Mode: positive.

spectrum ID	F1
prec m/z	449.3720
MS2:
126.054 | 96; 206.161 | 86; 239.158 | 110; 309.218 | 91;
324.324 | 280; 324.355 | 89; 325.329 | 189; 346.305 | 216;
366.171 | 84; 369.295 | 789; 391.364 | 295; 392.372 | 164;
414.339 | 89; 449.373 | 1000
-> Composition C25H50N2NaO3+; not identified further. This ion alone may not settle the call. It comes off at 6.5 min.

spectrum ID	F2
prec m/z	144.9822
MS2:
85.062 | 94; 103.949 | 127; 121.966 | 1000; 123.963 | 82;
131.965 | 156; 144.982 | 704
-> Reads as inorganic or metal-containing ion. It comes off at 6.4 min.

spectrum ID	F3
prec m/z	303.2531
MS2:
85.098 | 76; 95.088 | 86; 107.066 | 41; 110.102 | 40;
123.114 | 38; 137.134 | 36; 187.148 | 39; 193.194 | 47 C14H25+;
211.205 | 722 C14H27O+ loss of C3H8O3; 212.207 | 165; 229.230 | 55; 249.207 | 35;
285.241 | 1000 C17H33O3+ loss of H2O; 286.249 | 194
-> Tentatively the lipid MG 14:0 (C17H34O4, [M+H]+). It comes off at 6.5 min.

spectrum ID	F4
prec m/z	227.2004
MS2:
95.084 | 90; 109.099 | 98; 111.081 | 93 C7H11O+; 115.073 | 83;
121.099 | 118; 135.116 | 97; 139.110 | 88; 143.105 | 81;
153.125 | 114; 191.178 | 646 C14H23+ loss of 2 H2O; 192.182 | 85; 209.190 | 1000 C14H25O+ loss of H2O;
210.193 | 131; 227.200 | 521 C14H27O2+ (precursor)
-> Likely formula C14H26O2 ([M+H]+, ion C14H27O2+). This scan alone may not settle the call. It comes off at 6.5 min.

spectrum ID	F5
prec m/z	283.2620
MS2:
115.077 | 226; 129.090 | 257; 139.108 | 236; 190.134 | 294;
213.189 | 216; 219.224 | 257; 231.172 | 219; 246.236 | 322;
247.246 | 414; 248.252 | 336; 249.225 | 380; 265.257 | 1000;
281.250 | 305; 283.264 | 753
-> Ion formula probably C18H35O2+. Much of the strong signal is not assigned to this ion. It comes off at 6.5 min.

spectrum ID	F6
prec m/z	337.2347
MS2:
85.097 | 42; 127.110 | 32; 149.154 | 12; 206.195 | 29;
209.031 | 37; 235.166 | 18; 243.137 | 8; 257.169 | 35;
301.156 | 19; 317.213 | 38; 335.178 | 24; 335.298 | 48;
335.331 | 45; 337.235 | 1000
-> Ion formula probably C20H33O4+. This scan alone may not settle the call. It comes off at 6.5 min.

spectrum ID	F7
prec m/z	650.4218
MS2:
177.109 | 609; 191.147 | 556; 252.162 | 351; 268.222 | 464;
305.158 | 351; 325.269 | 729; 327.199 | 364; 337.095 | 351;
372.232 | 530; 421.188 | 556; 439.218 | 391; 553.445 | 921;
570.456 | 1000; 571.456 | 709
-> Losses from the precursor: HPO3 to 570.456. It comes off at 6.5 min.

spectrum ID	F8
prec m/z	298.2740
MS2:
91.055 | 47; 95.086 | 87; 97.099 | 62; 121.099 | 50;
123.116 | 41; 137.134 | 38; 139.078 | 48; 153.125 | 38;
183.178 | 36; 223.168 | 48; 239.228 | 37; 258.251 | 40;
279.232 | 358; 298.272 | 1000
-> Composition C18H36NO2+; not identified further. It comes off at 6.4 min.

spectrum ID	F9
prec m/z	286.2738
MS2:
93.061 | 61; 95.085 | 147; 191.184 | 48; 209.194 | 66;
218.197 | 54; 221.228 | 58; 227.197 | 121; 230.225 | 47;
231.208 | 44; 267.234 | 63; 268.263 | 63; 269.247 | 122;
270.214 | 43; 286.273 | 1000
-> Likely formula C17H35NO2 ([M+H]+, ion C17H36NO2+). It comes off at 6.5 min.

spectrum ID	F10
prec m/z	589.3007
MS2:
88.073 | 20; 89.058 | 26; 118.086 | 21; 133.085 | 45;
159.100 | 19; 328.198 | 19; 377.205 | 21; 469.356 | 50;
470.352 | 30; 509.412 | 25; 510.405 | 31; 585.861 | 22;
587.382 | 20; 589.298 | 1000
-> Fragments with one fitting formula: 118.086 C5H12NO2+. It comes off at 6.5 min.

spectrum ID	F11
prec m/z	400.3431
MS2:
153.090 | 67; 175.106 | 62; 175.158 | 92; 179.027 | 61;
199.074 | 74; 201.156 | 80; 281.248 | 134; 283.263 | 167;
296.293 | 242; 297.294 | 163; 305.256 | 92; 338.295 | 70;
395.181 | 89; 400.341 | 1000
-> Ion formula probably C23H46NO4+. It comes off at 6.4 min.

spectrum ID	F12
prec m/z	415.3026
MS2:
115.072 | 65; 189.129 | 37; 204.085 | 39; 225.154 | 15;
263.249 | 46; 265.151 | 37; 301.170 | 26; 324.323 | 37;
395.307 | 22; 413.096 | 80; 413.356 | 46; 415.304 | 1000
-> Composition C21H44NaO6+; not identified further. This ion alone may not settle the call. It comes off at 6.4 min.

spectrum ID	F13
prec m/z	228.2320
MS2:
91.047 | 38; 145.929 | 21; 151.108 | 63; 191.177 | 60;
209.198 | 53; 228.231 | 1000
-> Ion formula probably C14H30NO+. It comes off at 6.4 min.

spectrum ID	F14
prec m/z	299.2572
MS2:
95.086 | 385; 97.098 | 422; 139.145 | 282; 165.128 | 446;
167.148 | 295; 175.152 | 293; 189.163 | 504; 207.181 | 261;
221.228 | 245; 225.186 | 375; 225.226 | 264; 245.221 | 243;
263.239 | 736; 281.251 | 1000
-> Composition C18H35O3+; not identified further. Much of the strong signal is not assigned to this ion. It comes off at 6.5 min.

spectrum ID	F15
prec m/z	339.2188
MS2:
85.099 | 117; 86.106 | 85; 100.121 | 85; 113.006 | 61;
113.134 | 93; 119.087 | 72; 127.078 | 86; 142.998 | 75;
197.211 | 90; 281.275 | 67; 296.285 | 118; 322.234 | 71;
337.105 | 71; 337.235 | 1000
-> Ion formula probably C16H35O5S+. This scan alone may not settle the call. Much of the strong signal is not assigned to this ion. It comes off at 6.4 min.

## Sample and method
Species: Homo sapiens
Mass spectrometer: maXis
Preparation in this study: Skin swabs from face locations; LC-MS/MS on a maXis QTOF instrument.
Run details: treatment: Colgate facial cleanser; time: day 14, 24 hours after use; material: facial skin swab
Study: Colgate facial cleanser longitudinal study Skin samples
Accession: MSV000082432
